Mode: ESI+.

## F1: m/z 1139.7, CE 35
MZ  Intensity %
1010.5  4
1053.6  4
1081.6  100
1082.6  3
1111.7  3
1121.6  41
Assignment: Ion formula probably C60H92KN8O11+. Another ion of the same compound would help confirm this. Retention 2760 s.

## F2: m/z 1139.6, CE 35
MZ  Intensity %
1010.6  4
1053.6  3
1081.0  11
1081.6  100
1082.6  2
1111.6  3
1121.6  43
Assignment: Tentatively Aureobasidin A, CCC(C)C1NC(=O)C2CCCN2C(=O)C(Cc2ccccc2)N(C)C(=O)C(Cc2ccccc2)NC(=O)C(C(C)C)N(C)C(=O)C(C(C)CC)OC(=O)C(C(C)(C)O)N(C)C(=O)C(CC(C)C)NC(=O)C(C(C)C)N(C)C1=O or a related isomer (C60H92N8O11, [M+K]+). Another ion of the same compound would help confirm this. Retention 2762 s.

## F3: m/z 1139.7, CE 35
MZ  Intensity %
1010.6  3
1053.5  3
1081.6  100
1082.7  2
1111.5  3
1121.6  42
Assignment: Ion formula probably C60H92KN8O11+. Another ion of the same compound would help confirm this. Retention 2765 s.

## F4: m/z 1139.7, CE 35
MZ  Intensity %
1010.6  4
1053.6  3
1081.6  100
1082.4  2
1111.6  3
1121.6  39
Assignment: Likely Aureobasidin A, CCC(C)C1NC(=O)C2CCCN2C(=O)C(Cc2ccccc2)N(C)C(=O)C(Cc2ccccc2)NC(=O)C(C(C)C)N(C)C(=O)C(C(C)CC)OC(=O)C(C(C)(C)O)N(C)C(=O)C(CC(C)C)NC(=O)C(C(C)C)N(C)C1=O or a close isomer (C60H92N8O11, [M+K]+). Another ion of the same compound would help confirm this. Retention 2767 s.

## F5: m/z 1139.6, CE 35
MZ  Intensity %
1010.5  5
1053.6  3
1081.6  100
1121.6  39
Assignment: Ion formula probably C60H92KN8O11+. Another ion of the same compound would help confirm this. Retention 2770 s.

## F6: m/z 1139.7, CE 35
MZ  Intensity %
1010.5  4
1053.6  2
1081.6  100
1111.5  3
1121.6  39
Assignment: Ion formula probably C60H92KN8O11+. Another ion of the same compound would help confirm this. Retention 2775 s.

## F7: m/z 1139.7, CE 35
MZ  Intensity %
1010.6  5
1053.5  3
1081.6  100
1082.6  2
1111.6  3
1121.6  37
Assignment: Tentatively Aureobasidin A, CCC(C)C1NC(=O)C2CCCN2C(=O)C(Cc2ccccc2)N(C)C(=O)C(Cc2ccccc2)NC(=O)C(C(C)C)N(C)C(=O)C(C(C)CC)OC(=O)C(C(C)(C)O)N(C)C(=O)C(CC(C)C)NC(=O)C(C(C)C)N(C)C1=O or a related isomer (C60H92N8O11, [M+K]+). Another ion of the same compound would help confirm this. Retention 2778 s.

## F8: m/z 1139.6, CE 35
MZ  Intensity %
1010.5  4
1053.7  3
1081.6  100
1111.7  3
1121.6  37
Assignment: Likely Aureobasidin A, CCC(C)C1NC(=O)C2CCCN2C(=O)C(Cc2ccccc2)N(C)C(=O)C(Cc2ccccc2)NC(=O)C(C(C)C)N(C)C(=O)C(C(C)CC)OC(=O)C(C(C)(C)O)N(C)C(=O)C(CC(C)C)NC(=O)C(C(C)C)N(C)C1=O or a close isomer (C60H92N8O11, [M+K]+). Another ion of the same compound would help confirm this. Retention 2780 s.

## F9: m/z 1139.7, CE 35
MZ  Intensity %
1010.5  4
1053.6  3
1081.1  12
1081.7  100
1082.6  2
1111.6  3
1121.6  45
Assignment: Tentatively Aureobasidin A, CCC(C)C1NC(=O)C2CCCN2C(=O)C(Cc2ccccc2)N(C)C(=O)C(Cc2ccccc2)NC(=O)C(C(C)C)N(C)C(=O)C(C(C)CC)OC(=O)C(C(C)(C)O)N(C)C(=O)C(CC(C)C)NC(=O)C(C(C)C)N(C)C1=O or a related isomer (C60H92N8O11, [M+K]+). Another ion of the same compound would help confirm this. Retention 2781 s.

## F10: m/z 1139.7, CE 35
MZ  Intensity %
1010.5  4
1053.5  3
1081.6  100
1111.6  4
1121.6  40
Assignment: Tentatively Aureobasidin A, CCC(C)C1NC(=O)C2CCCN2C(=O)C(Cc2ccccc2)N(C)C(=O)C(Cc2ccccc2)NC(=O)C(C(C)C)N(C)C(=O)C(C(C)CC)OC(=O)C(C(C)(C)O)N(C)C(=O)C(CC(C)C)NC(=O)C(C(C)C)N(C)C1=O or a related isomer (C60H92N8O11, [M+K]+). Another ion of the same compound would help confirm this. Retention 2783 s.

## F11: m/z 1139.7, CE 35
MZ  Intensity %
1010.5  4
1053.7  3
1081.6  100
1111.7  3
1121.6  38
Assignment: Likely Aureobasidin A, CCC(C)C1NC(=O)C2CCCN2C(=O)C(Cc2ccccc2)N(C)C(=O)C(Cc2ccccc2)NC(=O)C(C(C)C)N(C)C(=O)C(C(C)CC)OC(=O)C(C(C)(C)O)N(C)C(=O)C(CC(C)C)NC(=O)C(C(C)C)N(C)C1=O or a close isomer (C60H92N8O11, [M+K]+). Another ion of the same compound would help confirm this. Retention 2786 s.

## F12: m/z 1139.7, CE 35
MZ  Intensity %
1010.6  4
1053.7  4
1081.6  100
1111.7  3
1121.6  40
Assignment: Tentatively Aureobasidin A, CCC(C)C1NC(=O)C2CCCN2C(=O)C(Cc2ccccc2)N(C)C(=O)C(Cc2ccccc2)NC(=O)C(C(C)C)N(C)C(=O)C(C(C)CC)OC(=O)C(C(C)(C)O)N(C)C(=O)C(CC(C)C)NC(=O)C(C(C)C)N(C)C1=O or a related isomer (C60H92N8O11, [M+K]+). Another ion of the same compound would help confirm this. Retention 2788 s.

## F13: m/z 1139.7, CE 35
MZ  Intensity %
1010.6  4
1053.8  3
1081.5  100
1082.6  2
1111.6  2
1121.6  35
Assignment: Ion formula probably C60H92KN8O11+. Another ion of the same compound would help confirm this. Retention 2791 s.

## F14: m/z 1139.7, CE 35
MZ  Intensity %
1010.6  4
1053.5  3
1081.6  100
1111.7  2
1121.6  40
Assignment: Likely Aureobasidin A, CCC(C)C1NC(=O)C2CCCN2C(=O)C(Cc2ccccc2)N(C)C(=O)C(Cc2ccccc2)NC(=O)C(C(C)C)N(C)C(=O)C(C(C)CC)OC(=O)C(C(C)(C)O)N(C)C(=O)C(CC(C)C)NC(=O)C(C(C)C)N(C)C1=O or a close isomer (C60H92N8O11, [M+K]+). Another ion of the same compound would help confirm this. Retention 2793 s.

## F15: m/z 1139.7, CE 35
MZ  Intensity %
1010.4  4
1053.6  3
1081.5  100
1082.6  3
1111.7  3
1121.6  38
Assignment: Ion formula probably C60H92KN8O11+. Another ion of the same compound would help confirm this. Retention 2794 s.

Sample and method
Study organism: Brassica oleracea var. capitata
Acquired on: LTQ-FT (Thermo Fisher Scientific)
Run details: tissue: leaf; cultivar: T-767; organism: Brassica oleracea var. capitata
Project: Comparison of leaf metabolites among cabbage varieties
